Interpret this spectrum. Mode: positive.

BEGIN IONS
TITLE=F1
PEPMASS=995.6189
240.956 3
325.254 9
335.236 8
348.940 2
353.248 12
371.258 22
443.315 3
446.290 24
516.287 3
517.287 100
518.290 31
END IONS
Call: Best ion formula, uncertain: C56H92KO12+. This ion alone may not settle the call. Retention time: 13.0 min.
Peak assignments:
m/z 517.287 C35H42KO+
m/z 335.236 C19H36KO2+

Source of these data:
Sample origin: Fusarium fujikuroi
Mass spectrometer: Q Exactive
Sample: medium: high-nitrogen ICI medium (60 mM NH4NO3); material: culture extract; treatment: conditioned medium of R. solanacearum ΔrmyA mutant (no ralsolamycin)
Title: Fusarium
Repository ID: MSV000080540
